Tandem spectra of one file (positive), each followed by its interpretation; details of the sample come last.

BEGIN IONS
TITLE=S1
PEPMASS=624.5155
353.2670 999 C21H37O4+
589.5076 389 C37H67NO4+•
547.4750 282 C35H63O4+
300.2589 154
381.3026 136 C23H41O4+
299.2614 119 C21H33N+•
301.2638 91
327.2771 87
607.5098 70
326.2711 68 C19H36NO3+
607.3888 61
340.2921 55
237.2203 55 C16H29O+
339.2860 55
325.2384 51 C19H33O4+
341.2944 44
379.2901 42
END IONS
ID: Best ion formula, uncertain: C37H70NO6+. This scan alone may not settle the call. Estimated probability 0.81. Observed at 7.5 min.

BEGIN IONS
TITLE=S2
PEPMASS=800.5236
615.5319 999 C40H71O4+
659.5068 690 C44H67O4+
184.0739 663 C5H15NO4P+
732.5566 102
601.5092 88
756.5513 71
END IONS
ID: Best ion formula, uncertain: C46H75NO8P+. Likely class: Glycerophospholipids. Estimated probability 0.72. Observed at 6.0 min.

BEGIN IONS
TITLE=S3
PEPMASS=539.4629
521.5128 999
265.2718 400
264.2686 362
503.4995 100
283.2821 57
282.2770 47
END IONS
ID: Best ion formula, uncertain: C33H63O5+. Some main peaks are unassigned, so the spectrum may be mixed. Observed at 6.9 min.

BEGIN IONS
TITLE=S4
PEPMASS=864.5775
864.5800 999 C48H83NO10P+ precursor
365.3043 979 C23H41O3+
385.2713 743
847.5479 681 C48H80O10P+
587.5007 631 C38H67O4+
806.5576 489
363.2883 251 C23H39O3+
387.2885 227 C25H39O3+
829.5330 131 C48H78O9P+
184.0719 52 C5H15NO4P+
811.5371 39
END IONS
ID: Best ion formula, uncertain: C48H83NO10P+. Observed at 5.4 min.

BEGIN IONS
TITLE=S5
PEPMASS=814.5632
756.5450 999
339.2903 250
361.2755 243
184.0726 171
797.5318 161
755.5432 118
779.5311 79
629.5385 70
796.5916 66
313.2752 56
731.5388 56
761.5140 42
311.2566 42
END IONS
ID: Best ion formula, uncertain: C44H81NO10P+. Observed at 5.5 min.

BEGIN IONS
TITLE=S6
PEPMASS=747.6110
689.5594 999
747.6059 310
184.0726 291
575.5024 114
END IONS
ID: Formula candidates: C41H83N2O9+ (89% of fragment height). Observed at 5.5 min.

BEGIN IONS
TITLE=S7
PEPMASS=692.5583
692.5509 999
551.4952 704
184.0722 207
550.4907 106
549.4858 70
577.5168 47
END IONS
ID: Formula candidates: C38H79NO7P+ (92% of fragment height). Top candidate: [M+H]+ of C38H78NO7P. If C38H79NO7P+: assigned ions: 577.5168 C37H69O4+, 549.4858 C35H65O4+, 184.0722 C5H15NO4P+. Observed at 6.3 min.

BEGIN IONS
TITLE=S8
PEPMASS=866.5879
808.5724 999
866.5958 954 C48H85NO10P+ precursor
849.5619 639 C48H82O10P+
367.3234 531 C26H41N+•
365.3083 447 C26H39N+•
385.2714 341
391.3253 302 C28H41N+•
387.2866 297 C25H39O3+
363.2904 278 C23H39O3+
389.3026 219 C25H41O3+
361.2737 197 C23H37O3+
385.2905 133 C29H37+
184.0712 111
831.5558 103 C48H80O9P+
375.2888 85 C24H39O3+
677.5301 79
377.3122 65
589.5211 61 C38H69O4+
END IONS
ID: Best ion formula, uncertain: C48H85NO10P+. Estimated probability 0.77. Observed at 5.8 min.

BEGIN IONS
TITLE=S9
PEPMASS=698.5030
681.4709 999 C42H65O7+
698.5008 539 C42H68NO7+ precursor
119.0861 173 C9H11+
413.3280 65 C24H45O5+
547.3911 46
561.3885 41
END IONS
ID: Best ion formula, uncertain: C42H68NO7+. Estimated probability 0.58. Observed at 6.1 min.
Ranked candidates for C42H64O7 [M+NH4]+: CCCCCCCCCCCCCCCCCC(=O)OCC(O)C1OC(c2ccc(C)c(C)c2)OC2COC(c3ccc(C)c(C)c3)OC21: 0.14; none of these: 0.86

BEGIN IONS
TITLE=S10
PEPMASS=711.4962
652.4680 999 C41H64O6+•
528.4745 571
END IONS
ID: Best ion formula, uncertain: C42H67N2O7+. This ion alone may not settle the call. Estimated probability 0.80. Observed at 5.4 min.

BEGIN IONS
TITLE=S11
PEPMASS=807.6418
184.0734 999 C5H15NO4P+
748.4980 214
624.5048 162
784.5848 46
END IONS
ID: A weak lead: SM 42:5;O2, C47H87N2O6P, [M+H]+. Estimated probability 0.69. Observed at 6.3 min.

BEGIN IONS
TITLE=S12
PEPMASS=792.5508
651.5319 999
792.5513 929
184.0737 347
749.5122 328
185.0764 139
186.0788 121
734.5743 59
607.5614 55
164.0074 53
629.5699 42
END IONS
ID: Best ion formula, uncertain: C45H79NO8P+. Observed at 7.4 min.

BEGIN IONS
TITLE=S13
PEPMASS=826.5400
826.5502 999
808.5858 126
767.4623 117 C43H69NaO8P+
643.4712 111
184.0730 50
768.5570 9
621.4854 9
END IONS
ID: Ion formula C46H78NNaO8P+; adduct and structure open. Likely class: Glycerophospholipids. Estimated probability 0.99. Observed at 5.6 min.

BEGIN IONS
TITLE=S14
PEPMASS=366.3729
88.1128 999 C5H14N+
366.3727 531 C24H48NO+ precursor
349.3173 96
349.3536 54
299.2711 48
317.2826 46
END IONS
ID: Best ion formula, uncertain: C24H48NO+. This scan alone may not settle the call. Estimated probability 0.73. Observed at 5.4 min.

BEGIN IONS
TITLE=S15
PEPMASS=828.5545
828.5591 999 C48H79NO8P+ precursor
184.0727 156 C5H15NO4P+
810.5979 110
END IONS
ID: Ion C48H79NO8P+, likely [M+H]+ of C48H78NO8P; structure open. Likely class: Glycerophospholipids. Estimated probability 0.81. Observed at 5.4 min.

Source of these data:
Organism or sample type: Homo sapiens
Study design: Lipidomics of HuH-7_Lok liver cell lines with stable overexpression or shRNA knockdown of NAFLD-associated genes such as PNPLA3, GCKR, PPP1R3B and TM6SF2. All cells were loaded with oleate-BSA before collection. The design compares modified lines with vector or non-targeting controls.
Medium: delipidated serum DMEM
Material: HuH-7_Lok liver cell line cells
Treatment: BSA-oleate
Strain: HuH-7_Lok
Dose: 200 µM oleate for 24 h
Genotype: GCKR knockdown (shRNA)
Study: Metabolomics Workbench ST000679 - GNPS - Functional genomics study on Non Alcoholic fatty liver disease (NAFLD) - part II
